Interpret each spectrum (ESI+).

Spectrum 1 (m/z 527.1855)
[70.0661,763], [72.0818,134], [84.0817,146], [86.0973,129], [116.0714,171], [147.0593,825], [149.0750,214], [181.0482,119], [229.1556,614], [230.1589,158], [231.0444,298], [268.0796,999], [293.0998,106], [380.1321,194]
Ion C19H35N4O9S2+, likely [M+H]+ of C19H34N4O9S2; structure open. Confidence 0.77. Elutes at 9.8 min.
Chance of each structure for C19H34N4O9S2 [M+H]+: CC(C)(CO)C(O)C(=O)NCCC(=O)NCCSSCC(NC(=O)CCC(N)C(=O)O)C(=O)O (in silico), p=0.13 | none of these, p=0.87
Annotated peaks: 70.0661: C4H8N+ | 72.0818: C4H10N+ | 84.0817: C5H10N+ | 86.0973: C5H12N+ | 116.0714: C5H10NO2+ | 147.0593: C5H11N2OS+ | 149.0750: C5H13N2OS+ | 181.0482: C5H13N2OS2+ | 229.1556: C11H21N2O3+ | 380.1321: C14H26N3O5S2+

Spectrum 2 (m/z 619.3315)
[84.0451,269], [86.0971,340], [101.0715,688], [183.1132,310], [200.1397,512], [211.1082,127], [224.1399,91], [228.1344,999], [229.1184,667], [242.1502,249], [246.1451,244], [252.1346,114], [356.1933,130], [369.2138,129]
Best ion formula, uncertain: C26H47N6O11+. This ion alone may not settle the call. Confidence 0.69. Elutes at 9.8 min.
Annotated peaks: 84.0451: C4H6NO+ | 86.0971: C5H12N+ | 101.0715: C4H9N2O+ | 183.1132: C9H15N2O2+ | 200.1397: C9H18N3O2+ | 211.1082: C10H15N2O3+ | 224.1399: C11H18N3O2+ | 228.1344: C8H16N6O2+• | 229.1184: C8H15N5O3+•

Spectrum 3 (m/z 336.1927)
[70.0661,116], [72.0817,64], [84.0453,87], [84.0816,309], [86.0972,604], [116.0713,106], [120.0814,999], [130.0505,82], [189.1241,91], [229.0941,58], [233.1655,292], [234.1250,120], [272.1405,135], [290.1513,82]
[M+H]+ of C17H25N3O4; a weak lead is Phe-Leu-Gly, CC(C)CC(NC(=O)C(N)Cc1ccccc1)C(=O)NCC(=O)O or something close to it. Confidence 0.52. Elutes at 9.8 min.
Annotated peaks: 70.0661: C4H8N+ | 72.0817: C4H10N+ | 84.0453: C4H6NO+ | 84.0816: C5H10N+ | 86.0972: C5H12N+ | 116.0713: C5H10NO2+ | 120.0814: C8H10N+ | 130.0505: C5H8NO3+ | 189.1241: C8H17N2O3+ | 233.1655: C14H21N2O+ | 234.1250: C12H16N3O2+ | 272.1405: C15H18N3O2+ (C2H8O2 lost) | 290.1513: C15H20N3O3+ (C2H6O lost)

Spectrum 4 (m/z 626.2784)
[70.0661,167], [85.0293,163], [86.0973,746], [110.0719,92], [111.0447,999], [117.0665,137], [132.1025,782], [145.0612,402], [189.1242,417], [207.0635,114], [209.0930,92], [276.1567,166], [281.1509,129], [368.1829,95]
By mass alone: 145.0612 C5H9N2O3+, 132.1025 C6H14NO2+, 117.0665 C4H9N2O2+, 111.0447 C6H7O2+, 110.0719 C5H8N3+, 86.0973 C5H12N+, 85.0293 C4H5O2+, 70.0661 C4H8N+. Candidate ion formulas, none certain: C25H44N3O15+ (96% of fragment height). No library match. Elutes at 9.8 min.

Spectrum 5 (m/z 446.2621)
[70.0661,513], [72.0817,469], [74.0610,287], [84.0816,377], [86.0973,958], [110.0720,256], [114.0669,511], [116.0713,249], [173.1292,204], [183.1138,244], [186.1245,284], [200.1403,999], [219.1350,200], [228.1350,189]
Ion C19H36N5O7+, likely [M+H]+ of C19H35N5O7; structure open. Confidence 0.88. Elutes at 9.8 min.
Annotated peaks: 70.0661: C4H8N+ | 72.0817: C4H10N+ | 74.0610: C3H8NO+ | 84.0816: C5H10N+ | 86.0973: C5H12N+ | 110.0720: C5H8N3+ | 114.0669: C4H8N3O+ | 116.0713: C5H10NO2+ | 173.1292: C8H17N2O2+ | 183.1138: C9H15N2O2+ | 186.1245: C8H16N3O2+ | 200.1403: C9H18N3O2+ | 219.1350: C9H19N2O4+ | 228.1350: C10H18N3O3+

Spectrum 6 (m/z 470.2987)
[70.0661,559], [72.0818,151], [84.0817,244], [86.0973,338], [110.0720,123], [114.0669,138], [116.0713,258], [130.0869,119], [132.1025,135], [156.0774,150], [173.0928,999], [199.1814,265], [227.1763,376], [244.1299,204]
Best ion formula, uncertain: C22H40N5O6+. This ion alone may not settle the call. Confidence 0.70. Elutes at 9.8 min.
Annotated peaks: 70.0661: C4H8N+ | 72.0818: C4H10N+ | 84.0817: C5H10N+ | 86.0973: C5H12N+ | 110.0720: C5H8N3+ | 114.0669: C4H8N3O+ | 116.0713: C5H10NO2+ | 130.0869: C6H12NO2+ | 132.1025: C6H14NO2+ | 156.0774: C6H10N3O2+ | 173.0928: C7H13N2O3+ | 199.1814: C11H23N2O+ | 227.1763: C12H23N2O2+ | 244.1299: C10H18N3O4+

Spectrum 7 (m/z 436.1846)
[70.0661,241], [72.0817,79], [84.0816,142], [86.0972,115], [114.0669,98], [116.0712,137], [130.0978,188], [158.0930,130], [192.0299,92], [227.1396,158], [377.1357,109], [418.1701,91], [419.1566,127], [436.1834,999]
Best ion formula, uncertain: C19H26N5O7+. Confidence 0.57. Elutes at 9.8 min.
Annotated peaks: 70.0661: C4H8N+ | 72.0817: C4H10N+ | 84.0816: C5H10N+ | 86.0972: C5H12N+ | 114.0669: C4H8N3O+ | 116.0712: C5H10NO2+ | 130.0978: C5H12N3O+ | 158.0930: C6H12N3O2+ | 192.0299: C9H6NO4+ | 227.1396: C11H19N2O3+ | 377.1357: C18H21N2O7+ (CH5N3 lost) | 419.1566: C19H23N4O7+ (NH3 lost) | 436.1834: precursor

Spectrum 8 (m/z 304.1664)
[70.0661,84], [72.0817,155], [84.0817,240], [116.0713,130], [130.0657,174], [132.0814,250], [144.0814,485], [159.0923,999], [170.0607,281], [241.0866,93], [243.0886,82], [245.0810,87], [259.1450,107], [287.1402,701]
Likely tryptophylvaline, CC(C)C(NC(=O)C(N)Cc1c[nH]c2ccccc12)C(=O)O or a close isomer (C16H21N3O3, [M+H]+). Likely class: Carboxylic acids and derivatives. Confidence 0.73. Elutes at 9.8 min.
Chance of each structure for C16H21N3O3 [M+H]+: tryptophylvaline, CC(C)C(NC(=O)C(N)Cc1c[nH]c2ccccc12)C(=O)O, p=0.73 | none of these, p=0.27
Annotated peaks: 70.0661: C4H8N+ | 72.0817: C4H10N+ | 84.0817: C5H10N+ | 116.0713: C5H10NO2+ | 130.0657: C9H8N+ | 132.0814: C9H10N+ | 144.0814: C10H10N+ | 159.0923: C10H11N2+ | 170.0607: C11H8NO+ | 259.1450: C15H19N2O2+ (CH3NO lost) | 287.1402: C16H19N2O3+ (NH3 lost)

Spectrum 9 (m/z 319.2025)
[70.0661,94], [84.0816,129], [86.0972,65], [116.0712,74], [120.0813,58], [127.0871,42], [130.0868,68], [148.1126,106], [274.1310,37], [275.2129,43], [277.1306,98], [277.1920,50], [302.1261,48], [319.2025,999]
Losses from the precursor: C2H2O to 277.1920, CO2 to 275.2129. By mass alone: 148.1126 C10H14N+, 120.0813 C8H10N+, 116.0712 C5H10NO2+, 86.0972 C5H12N+, 84.0816 C5H10N+, 70.0661 C4H8N+. No formula scored well. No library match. Elutes at 9.8 min.

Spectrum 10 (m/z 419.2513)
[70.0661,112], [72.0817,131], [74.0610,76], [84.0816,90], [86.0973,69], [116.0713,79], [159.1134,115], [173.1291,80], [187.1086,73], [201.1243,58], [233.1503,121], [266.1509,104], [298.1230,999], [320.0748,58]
By mass alone: 116.0713 C5H10NO2+, 86.0973 C5H12N+, 84.0816 C5H10N+, 74.0610 C3H8NO+, 72.0817 C4H10N+, 70.0661 C4H8N+. No formula scored well. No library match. Elutes at 9.9 min.

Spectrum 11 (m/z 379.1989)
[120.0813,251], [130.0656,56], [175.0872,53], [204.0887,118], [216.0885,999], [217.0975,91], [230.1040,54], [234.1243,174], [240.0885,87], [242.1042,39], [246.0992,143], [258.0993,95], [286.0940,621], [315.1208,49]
Ion C18H27N4O5+, likely [M+H]+ of C18H26N4O5; structure open. This scan alone may not settle the call. Confidence 0.77. Elutes at 9.9 min.
Chance of each structure for C18H26N4O5 [M+H]+: CC(C)C(NC(=O)CN)C(=O)NCC(=O)NC(Cc1ccccc1)C(=O)O (in silico), p=0.15 | none of these, p=0.85
Annotated peaks: 120.0813: C8H10N+ | 130.0656: C9H8N+ | 175.0872: C10H11N2O+ | 204.0887: C8H14NO5+ | 216.0885: C9H14NO5+ | 217.0975: C12H13N2O2+ | 230.1040: C10H16NO5+ | 234.1243: C12H16N3O2+ | 240.0885: C11H14NO5+

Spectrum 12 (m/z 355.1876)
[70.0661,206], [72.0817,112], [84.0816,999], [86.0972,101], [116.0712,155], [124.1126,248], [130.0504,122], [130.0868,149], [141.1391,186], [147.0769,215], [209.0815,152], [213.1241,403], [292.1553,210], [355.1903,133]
Best ion formula, uncertain: C17H27N2O6+. Confidence 0.67. Elutes at 9.9 min.
Annotated peaks: 70.0661: C4H8N+ | 72.0817: C4H10N+ | 84.0816: C5H10N+ | 86.0972: C5H12N+ | 116.0712: C5H10NO2+ | 124.1126: C8H14N+ | 130.0504: C5H8NO3+ | 130.0868: C6H12NO2+ | 141.1391: C8H17N2+ | 147.0769: C5H11N2O3+ | 209.0815: C11H13O4+ | 213.1241: C10H17N2O3+ | 292.1553: C16H22NO4+ (CH5NO2 lost) | 355.1903: precursor

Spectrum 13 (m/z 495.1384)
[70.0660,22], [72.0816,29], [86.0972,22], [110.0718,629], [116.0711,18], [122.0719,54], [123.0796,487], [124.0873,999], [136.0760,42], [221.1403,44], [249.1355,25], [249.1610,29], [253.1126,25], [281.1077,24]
By mass alone: 124.0873 C6H10N3+, 122.0719 C6H8N3+, 110.0718 C5H8N3+. No formula scored well. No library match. Elutes at 9.9 min.

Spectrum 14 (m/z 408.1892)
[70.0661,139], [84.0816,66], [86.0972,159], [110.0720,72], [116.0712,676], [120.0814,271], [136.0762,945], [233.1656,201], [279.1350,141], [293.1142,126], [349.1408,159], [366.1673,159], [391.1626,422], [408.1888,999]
Best ion formula, uncertain: C18H26N5O6+. Confidence 0.73. Elutes at 9.9 min.
Annotated peaks: 70.0661: C4H8N+ | 84.0816: C5H10N+ | 86.0972: C5H12N+ | 110.0720: C5H8N3+ | 116.0712: C5H10NO2+ | 120.0814: C8H10N+ | 136.0762: C8H10NO+ | 233.1656: C14H21N2O+ | 279.1350: C14H19N2O4+ | 293.1142: C14H17N2O5+ | 349.1408: C17H21N2O6+ (CH5N3 lost) | 366.1673: C17H24N3O6+ (CH2N2 lost) | 391.1626: C18H23N4O6+ (NH3 lost) | 408.1888: precursor

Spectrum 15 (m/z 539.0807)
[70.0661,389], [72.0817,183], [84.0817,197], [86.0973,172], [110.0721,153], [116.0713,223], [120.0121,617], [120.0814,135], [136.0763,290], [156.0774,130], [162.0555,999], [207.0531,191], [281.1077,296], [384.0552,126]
By mass alone: 156.0774 C6H10N3O2+, 120.0814 C8H10N+, 116.0713 C5H10NO2+, 86.0973 C5H12N+, 84.0817 C5H10N+, 72.0817 C4H10N+, 70.0661 C4H8N+. No formula scored well. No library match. Elutes at 9.9 min.

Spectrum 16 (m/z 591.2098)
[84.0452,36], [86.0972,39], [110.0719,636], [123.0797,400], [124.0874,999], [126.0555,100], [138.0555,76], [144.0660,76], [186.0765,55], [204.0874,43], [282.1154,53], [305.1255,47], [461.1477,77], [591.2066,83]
By mass alone: 144.0660 C6H10NO3+, 124.0874 C6H10N3+, 110.0719 C5H8N3+. No formula scored well. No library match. Elutes at 9.9 min.

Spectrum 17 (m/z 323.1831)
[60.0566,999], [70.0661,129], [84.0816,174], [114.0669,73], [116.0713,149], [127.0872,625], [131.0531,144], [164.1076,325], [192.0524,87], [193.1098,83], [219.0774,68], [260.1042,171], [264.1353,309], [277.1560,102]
By mass alone: 127.0872 C6H11N2O+, 116.0713 C5H10NO2+, 114.0669 C4H8N3O+, 84.0816 C5H10N+, 70.0661 C4H8N+. Candidate ion formulas, none certain: C14H23N6O3+ (95% of fragment height). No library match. Elutes at 10.0 min.

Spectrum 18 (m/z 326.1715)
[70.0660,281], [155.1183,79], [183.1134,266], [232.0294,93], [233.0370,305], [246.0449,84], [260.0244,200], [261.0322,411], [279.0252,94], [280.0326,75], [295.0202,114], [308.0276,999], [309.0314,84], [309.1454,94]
Ion formula C15H24N3O5+; adduct and structure open. This scan alone may not settle the call. Some main peaks are unassigned, so the spectrum may be mixed. Elutes at 10.0 min.

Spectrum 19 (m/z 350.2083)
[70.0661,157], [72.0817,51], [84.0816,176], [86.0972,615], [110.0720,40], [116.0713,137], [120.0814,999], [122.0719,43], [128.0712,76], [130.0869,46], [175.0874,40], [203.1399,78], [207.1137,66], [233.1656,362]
[M+H]+ of C18H27N3O4; a weak lead is Phe-Ile-Ala, CCC(C)C(NC(=O)C(N)Cc1ccccc1)C(=O)NC(C)C(=O)O or something close to it. Likely class: Polypeptides. Confidence 0.51. Elutes at 10.0 min.
Chance of each structure for C18H27N3O4 [M+H]+: Phe-Ile-Ala, CCC(C)C(NC(=O)C(N)Cc1ccccc1)C(=O)NC(C)C(=O)O, p=0.06 | Leu-Phe-Ala, CC(C)CC(N)C(=O)NC(Cc1ccccc1)C(=O)NC(C)C(=O)O, p=0.06 | Ile-Phe-Ala, CCC(C)C(N)C(=O)NC(Cc1ccccc1)C(=O)NC(C)C(=O)O, p=0.04 | Phe-Ala-Ile, CCC(C)C(NC(=O)C(C)NC(=O)C(N)Cc1ccccc1)C(=O)O, p=0.03 | none of these, p=0.81
Annotated peaks: 70.0661: C4H8N+ | 72.0817: C4H10N+ | 84.0816: C5H10N+ | 86.0972: C5H12N+ | 110.0720: C5H8N3+ | 116.0713: C5H10NO2+ | 120.0814: C8H10N+ | 122.0719: C6H8N3+ | 128.0712: C6H10NO2+ | 130.0869: C6H12NO2+ | 175.0874: C10H11N2O+ | 203.1399: C9H19N2O3+ | 207.1137: C11H15N2O2+ | 233.1656: C14H21N2O+

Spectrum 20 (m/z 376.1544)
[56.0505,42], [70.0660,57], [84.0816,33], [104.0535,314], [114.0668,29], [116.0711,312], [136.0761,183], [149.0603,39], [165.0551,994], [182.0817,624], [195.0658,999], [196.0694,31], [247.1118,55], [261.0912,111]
[M+H]+ of C15H25N3O6S; a weak lead is Glu-Met-Pro, CSCCC(NC(=O)C(N)CCC(=O)O)C(=O)N1CCCC1C(=O)O or something close to it. Likely class: Carboxylic acids and derivatives. Confidence 0.50. Elutes at 10.0 min.
Annotated peaks: 56.0505: C3H6N+ | 70.0660: C4H8N+ | 104.0535: C4H10NS+ | 116.0711: C5H10NO2+ | 136.0761: C8H10NO+ | 165.0551: C9H9O3+ | 182.0817: C9H12NO3+ | 195.0658: C10H11O4+ | 247.1118: C10H19N2O3S+ | 261.0912: C10H17N2O4S+

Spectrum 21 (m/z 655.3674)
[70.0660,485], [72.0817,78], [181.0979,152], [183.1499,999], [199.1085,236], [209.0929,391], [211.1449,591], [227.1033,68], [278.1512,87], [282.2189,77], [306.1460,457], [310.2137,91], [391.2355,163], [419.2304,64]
Best ion formula, uncertain: C30H51N6O10+. Likely class: Polypeptides. Confidence 0.59. Elutes at 10.0 min.
Annotated peaks: 70.0660: C4H8N+ | 72.0817: C4H10N+ | 181.0979: C9H13N2O2+ | 183.1499: C10H19N2O+ | 199.1085: C9H15N2O3+ | 209.0929: C10H13N2O3+ | 211.1449: C11H19N2O2+ | 227.1033: C10H15N2O4+ | 278.1512: C14H20N3O3+ | 282.2189: C15H28N3O2+ | 306.1460: C15H20N3O4+ | 310.2137: C16H28N3O3+

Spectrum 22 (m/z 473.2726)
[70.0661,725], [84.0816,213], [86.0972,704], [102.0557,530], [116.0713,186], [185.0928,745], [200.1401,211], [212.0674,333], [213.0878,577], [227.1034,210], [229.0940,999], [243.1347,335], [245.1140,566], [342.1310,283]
By mass alone: 116.0713 C5H10NO2+, 102.0557 C4H8NO2+, 86.0972 C5H12N+, 84.0816 C5H10N+, 70.0661 C4H8N+. No formula scored well. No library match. Elutes at 10.0 min.

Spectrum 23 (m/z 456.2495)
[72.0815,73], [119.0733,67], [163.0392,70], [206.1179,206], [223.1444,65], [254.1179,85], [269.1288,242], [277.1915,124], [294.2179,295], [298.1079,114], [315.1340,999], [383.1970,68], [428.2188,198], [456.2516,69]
Best ion formula, uncertain: C25H34N3O5+. Confidence 0.52. Elutes at 10.1 min.
Chance of each structure for C25H33N3O5 [M+H]+: NCCCCN(CCCNC(=O)CCc1ccc(O)cc1)C(=O)C=Cc1ccc(O)c(O)c1 (in silico), p=0.08 | O=C(C=Cc1ccc(O)c(O)c1)NCCCCNCCCNC(=O)CCc1ccc(O)cc1 (in silico), p=0.03 | none of these, p=0.89
Annotated peaks: 72.0815: C4H10N+ | 163.0392: C9H7O3+ | 206.1179: C12H16NO2+ | 223.1444: C12H19N2O2+ | 254.1179: C16H16NO2+ | 269.1288: C16H17N2O2+ | 277.1915: C16H25N2O2+ | 294.2179: C16H28N3O2+ | 298.1079: C17H16NO4+ | 383.1970: C22H27N2O4+ (C3H7NO lost) | 428.2188: C23H30N3O5+ (C2H4 lost) | 456.2516: precursor

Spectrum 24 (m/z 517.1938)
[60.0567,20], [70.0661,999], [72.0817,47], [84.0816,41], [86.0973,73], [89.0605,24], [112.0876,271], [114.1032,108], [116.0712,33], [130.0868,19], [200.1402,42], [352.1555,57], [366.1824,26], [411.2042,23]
By mass alone: 114.1032 C5H12N3+, 112.0876 C5H10N3+, 86.0973 C5H12N+, 70.0661 C4H8N+. No formula scored well. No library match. Elutes at 10.1 min.

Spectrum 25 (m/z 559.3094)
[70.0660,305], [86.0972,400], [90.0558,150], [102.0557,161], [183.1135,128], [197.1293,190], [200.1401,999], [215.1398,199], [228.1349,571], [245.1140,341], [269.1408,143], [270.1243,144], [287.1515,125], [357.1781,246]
By mass alone: 102.0557 C4H8NO2+, 90.0558 C3H8NO2+, 86.0972 C5H12N+, 70.0660 C4H8N+. No formula scored well. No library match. Elutes at 10.1 min.

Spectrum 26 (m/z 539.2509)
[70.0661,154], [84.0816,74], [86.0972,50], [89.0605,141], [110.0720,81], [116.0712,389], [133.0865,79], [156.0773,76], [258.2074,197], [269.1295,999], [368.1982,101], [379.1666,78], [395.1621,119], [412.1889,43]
Ion C28H35N4O7+, likely [M+H]+ of C28H34N4O7; structure open. Confidence 0.75. Elutes at 10.1 min.
Chance of each structure for C28H34N4O7 [M+H]+: CC(C)C1NC(=O)C(N)Cc2ccc(O)c(c2)Oc2ccc(cc2)CC(C(=O)N2CCCC2C(=O)O)NC1=O (in silico), p=0.13 | none of these, p=0.87
Annotated peaks: 70.0661: C4H8N+ | 84.0816: C5H10N+ | 86.0972: C5H12N+ | 110.0720: C5H8N3+ | 116.0712: C5H10NO2+ | 156.0773: C6H10N3O2+ | 258.2074: C14H28NO3+ | 269.1295: C16H17N2O2+ | 368.1982: C21H26N3O3+ | 379.1666: C22H23N2O4+ | 395.1621: C22H23N2O5+ | 412.1889: C22H26N3O5+

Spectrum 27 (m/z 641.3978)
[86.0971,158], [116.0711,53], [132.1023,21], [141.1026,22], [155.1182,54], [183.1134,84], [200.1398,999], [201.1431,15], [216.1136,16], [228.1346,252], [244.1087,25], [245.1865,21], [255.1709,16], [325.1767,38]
By mass alone: 116.0711 C5H10NO2+, 86.0971 C5H12N+. No formula scored well. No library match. Elutes at 10.1 min.

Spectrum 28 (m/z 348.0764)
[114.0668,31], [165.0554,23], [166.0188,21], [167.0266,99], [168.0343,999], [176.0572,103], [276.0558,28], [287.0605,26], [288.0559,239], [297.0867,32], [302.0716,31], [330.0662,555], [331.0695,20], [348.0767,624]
Losses from the precursor: H2O to 330.0662, C2H4O2 to 288.0559. No formula scored well. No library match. Elutes at 10.1 min.

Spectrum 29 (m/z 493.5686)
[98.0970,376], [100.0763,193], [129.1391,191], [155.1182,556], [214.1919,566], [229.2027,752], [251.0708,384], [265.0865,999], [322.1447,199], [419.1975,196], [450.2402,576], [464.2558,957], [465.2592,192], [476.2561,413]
By mass alone: 129.1391 C7H17N2+, 100.0763 C5H10NO+, 98.0970 C6H12N+. No formula scored well. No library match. Elutes at 10.1 min.

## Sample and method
Organism or sample type: Mus musculus
Instrument: Q-Exactive
Study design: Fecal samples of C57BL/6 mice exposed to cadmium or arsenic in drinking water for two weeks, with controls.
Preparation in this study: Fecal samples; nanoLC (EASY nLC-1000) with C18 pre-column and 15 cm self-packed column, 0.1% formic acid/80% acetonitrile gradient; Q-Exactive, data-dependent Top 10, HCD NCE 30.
Sample: method: nanoLC Q-Exactive positive DDA; strain: C57BL/6; time: 2 weeks exposure; medium: drinking water; material: feces
Dataset: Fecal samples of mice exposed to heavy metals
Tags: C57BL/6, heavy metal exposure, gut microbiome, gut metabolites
